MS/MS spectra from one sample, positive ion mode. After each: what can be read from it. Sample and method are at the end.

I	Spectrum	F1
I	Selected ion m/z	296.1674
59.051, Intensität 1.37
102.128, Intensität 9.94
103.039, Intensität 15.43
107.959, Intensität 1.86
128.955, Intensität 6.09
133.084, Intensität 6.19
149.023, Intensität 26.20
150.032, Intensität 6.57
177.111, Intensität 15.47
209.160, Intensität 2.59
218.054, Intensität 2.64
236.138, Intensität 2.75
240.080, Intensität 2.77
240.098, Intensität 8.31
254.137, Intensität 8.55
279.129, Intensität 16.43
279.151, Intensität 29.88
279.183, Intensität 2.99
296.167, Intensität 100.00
Small ions: 102.128 C6H16N+. Formula: undetermined. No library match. RT = 706 s

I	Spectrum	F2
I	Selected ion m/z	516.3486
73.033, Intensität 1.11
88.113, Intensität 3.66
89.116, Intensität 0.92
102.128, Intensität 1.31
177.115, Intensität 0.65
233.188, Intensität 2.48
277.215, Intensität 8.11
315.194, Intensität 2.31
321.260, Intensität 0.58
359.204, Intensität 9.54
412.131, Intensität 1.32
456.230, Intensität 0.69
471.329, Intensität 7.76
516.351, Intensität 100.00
Mass differences fit CH3NO to 471.329. Small ions: 102.128 C6H16N+, 88.113 C5H14N+. Tentative formulas, best first: C31H50NO3S+ 0.08. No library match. RT = 708 s

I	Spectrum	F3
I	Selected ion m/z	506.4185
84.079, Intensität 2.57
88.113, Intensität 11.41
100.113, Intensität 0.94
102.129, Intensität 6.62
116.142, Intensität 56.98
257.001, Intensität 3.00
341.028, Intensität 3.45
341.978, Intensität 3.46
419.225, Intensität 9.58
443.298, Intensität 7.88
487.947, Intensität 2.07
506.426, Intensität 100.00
Small ions: 116.142 C7H18N+, 88.113 C5H14N+. Tentative formulas, best first: C31H56NO4+ 0.19. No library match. RT = 716 s

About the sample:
Organism: Rattus norvegicus
Treatment: rest (no exercise)
Material: isolated skeletal muscle mitochondria (gastrocnemius)
Method: positive mode
Strain: high capacity runner (HCR)
Study: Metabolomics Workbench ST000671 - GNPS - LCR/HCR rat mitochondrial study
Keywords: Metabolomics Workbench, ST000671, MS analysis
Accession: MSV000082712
